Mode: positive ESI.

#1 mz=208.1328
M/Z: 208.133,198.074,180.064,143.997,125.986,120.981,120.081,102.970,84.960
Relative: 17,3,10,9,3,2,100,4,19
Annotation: Tentative composition C12H18NO2+. Confidence 0.81. Retention time: 200 s.
Peak assignments: 208.133 = C12H18NO2+ (precursor); 120.081 = C8H10N+ (C4H8O2 lost)

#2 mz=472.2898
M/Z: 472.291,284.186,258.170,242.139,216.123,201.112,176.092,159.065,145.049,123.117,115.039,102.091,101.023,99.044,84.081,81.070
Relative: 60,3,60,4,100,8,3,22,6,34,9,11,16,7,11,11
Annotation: Candidate ion formulas, none certain: C24H42NO8+ (score 0.79, explains 96%). Under C24H42NO8+: assigned ions: 258.170 C13H24NO4+, 242.139 C12H20NO4+, 216.123 C10H18NO4+, 201.112 C10H17O4+, 159.065 C7H11O4+, 145.049 C6H9O4+, 123.117 C9H15+, 115.039 C5H7O3+, 101.023 C4H5O3+, 99.044 C5H7O2+, 81.070 C6H9+. Retention time: 202 s.

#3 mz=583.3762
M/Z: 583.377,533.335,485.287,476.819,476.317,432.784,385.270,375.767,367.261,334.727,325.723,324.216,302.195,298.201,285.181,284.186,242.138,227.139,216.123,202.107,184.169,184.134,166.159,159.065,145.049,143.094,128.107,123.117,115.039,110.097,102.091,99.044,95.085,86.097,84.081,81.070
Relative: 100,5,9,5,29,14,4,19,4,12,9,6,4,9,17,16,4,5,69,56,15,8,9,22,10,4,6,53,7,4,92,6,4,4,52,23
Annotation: Fragments with one fitting formula: 166.159 C11H20N+, 123.117 C9H15+, 115.039 C5H7O3+, 102.091 C5H12NO+, 84.081 C5H10N+, 81.070 C6H9+. Possible markers: 84.081 (lysine or pipecolate immonium). Retention time: 203 s.

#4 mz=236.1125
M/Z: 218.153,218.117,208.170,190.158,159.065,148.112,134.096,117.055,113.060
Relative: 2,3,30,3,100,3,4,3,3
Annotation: Likely triacetin, CC(=O)OCC(COC(C)=O)OC(C)=O (C9H14O6, [M+NH4]+). Confidence 0.79. Retention time: 203 s.
Peak assignments: 159.065 = C7H11O4+ (C2H7NO2 lost)
Possible structures for C9H14O6 [M+NH4]+ (probability): triacetin, CC(=O)OCC(COC(C)=O)OC(C)=O, p=79%; 1,1-diacetyloxypropan-2-yl acetate, CC(=O)OC(C)C(OC(C)=O)OC(C)=O, p=6%; [2-acetyloxy-2-(2-oxopropoxy)ethyl] acetate, CC(=O)COC(COC(C)=O)OC(C)=O, p=3%; none of these, p=12%

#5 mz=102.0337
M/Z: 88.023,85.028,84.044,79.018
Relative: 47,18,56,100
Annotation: Unknown. Retention time: 204 s.

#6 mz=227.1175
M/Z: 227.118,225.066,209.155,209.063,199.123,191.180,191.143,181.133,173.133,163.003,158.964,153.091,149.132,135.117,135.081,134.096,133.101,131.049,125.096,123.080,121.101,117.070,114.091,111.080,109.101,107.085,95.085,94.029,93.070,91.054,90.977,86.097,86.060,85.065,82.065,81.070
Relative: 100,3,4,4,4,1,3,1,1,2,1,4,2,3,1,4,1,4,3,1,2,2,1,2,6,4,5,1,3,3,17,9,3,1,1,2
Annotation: Mass differences fit CO to 199.123. Fragments with one fitting formula: 149.132 C11H17+, 135.117 C10H15+, 135.081 C9H11O+, 134.096 C9H12N+, 133.101 C10H13+, 121.101 C9H13+, 117.070 C9H9+, 109.101 C8H13+, 107.085 C8H11+, 95.085 C7H11+, 93.070 C7H9+, 91.054 C7H7+, 86.097 C5H12N+, 82.065 C5H8N+, 81.070 C6H9+. Possible markers: 91.054 (benzyl or tropylium), 86.097 (leucine or isoleucine immonium). Retention time: 207 s.

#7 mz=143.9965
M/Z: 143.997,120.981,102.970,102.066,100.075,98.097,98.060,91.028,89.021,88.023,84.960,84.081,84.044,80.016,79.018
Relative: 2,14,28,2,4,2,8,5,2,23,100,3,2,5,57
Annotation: Likely calcium adduct ion: CaC3H6NO3+. Confidence 0.58. Retention time: 208 s.

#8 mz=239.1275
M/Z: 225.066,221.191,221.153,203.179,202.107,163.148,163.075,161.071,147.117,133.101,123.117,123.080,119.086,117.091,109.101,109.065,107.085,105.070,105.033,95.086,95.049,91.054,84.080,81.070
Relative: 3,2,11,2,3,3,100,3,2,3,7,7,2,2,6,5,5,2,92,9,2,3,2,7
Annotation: Candidate ion formulas, none certain: C13H19O4+ (score 0.64, explains 80%). Top candidate: [M+H]+ of C13H18O4. Under C13H19O4+: peaks explained: 163.075 C10H11O2+, 123.117 C9H15+, 123.080 C8H11O+, 109.101 C8H13+, 109.065 C7H9O+, 107.085 C8H11+, 105.033 C7H5O+, 95.086 C7H11+, 81.070 C6H9+. Retention time: 209 s.

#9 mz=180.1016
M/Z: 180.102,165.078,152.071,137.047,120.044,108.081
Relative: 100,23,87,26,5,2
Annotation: Tentatively ethyl 4-(methylamino)benzoate, CCOC(=O)c1ccc(NC)cc1 (C10H13NO2, [M+H]+). Likely class: Benzene and substituted derivatives. Confidence 0.54. Retention time: 218 s.
Peak assignments: 180.102 = C10H14NO2+ (precursor); 165.078 = C9H11NO2+•; 152.071 = C8H10NO2+ (C2H4 lost); 137.047 = C7H7NO2+•; 120.044 = C7H6NO+ (C3H8O lost)
Possible structures for C10H13NO2 [M+H]+ (probability): ethyl 4-(methylamino)benzoate, CCOC(=O)c1ccc(NC)cc1, p=54%; none of these, p=46%

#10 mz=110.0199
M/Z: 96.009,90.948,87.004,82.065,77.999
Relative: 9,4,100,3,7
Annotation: Likely magnesium adduct ion: MgC2H4N3O+. A better scan would help confirm this. Confidence 0.90. Retention time: 225 s.

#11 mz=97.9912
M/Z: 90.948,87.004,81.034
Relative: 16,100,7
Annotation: Likely magnesium adduct ion: MgC2H4NS+. A better scan would help confirm this. Confidence 0.89. Retention time: 226 s.

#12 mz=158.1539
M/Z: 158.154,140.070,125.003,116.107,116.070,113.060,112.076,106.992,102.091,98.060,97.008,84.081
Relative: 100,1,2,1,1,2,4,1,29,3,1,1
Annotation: Likely formula C9H19NO ([M+H]+, ion C9H20NO+). A better scan would help confirm this. Confidence 0.90. Retention time: 229 s.
Peak assignments: 158.154 = C9H20NO+ (precursor); 102.091 = C5H12NO+ (C4H8 lost)

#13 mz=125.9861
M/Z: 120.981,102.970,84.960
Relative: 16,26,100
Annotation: Likely calcium adduct ion: CaC3H4NO2+. Confidence 0.65. Retention time: 229 s.

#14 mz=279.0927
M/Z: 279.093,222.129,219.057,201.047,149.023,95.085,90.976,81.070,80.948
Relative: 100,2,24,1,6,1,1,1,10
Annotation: Composition C18H16OP+; not identified further. Retention time: 230 s.

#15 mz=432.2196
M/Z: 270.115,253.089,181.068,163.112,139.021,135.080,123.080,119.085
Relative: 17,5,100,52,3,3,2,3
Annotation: Likely formula C24H33NO4S ([M+H]+, ion C24H34NO4S+). Confidence 0.87. Retention time: 231 s.
Peak assignments: 270.115 = C13H20NO3S+; 253.089 = C13H17O3S+; 181.068 = C10H13OS+; 163.112 = C11H15O+

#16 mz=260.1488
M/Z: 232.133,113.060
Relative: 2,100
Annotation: Tentative composition C12H22NO5+. Confidence 0.81. Retention time: 235 s.
Peak assignments: 113.060 = C6H9O2+
Possible structures for C12H18O5 [M+NH4]+ (probability): C=C(C)C(=O)OCCOCCOC(=O)C(=C)C, p=14%; none of these, p=86%

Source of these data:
Species: Homo sapiens
MS platform: Q Exactive
Material: tooth powder
Extract: methanol-water (1:1)
Method: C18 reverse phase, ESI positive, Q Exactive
Clinical group: no disease reported
Study: phase2 1000 teeth
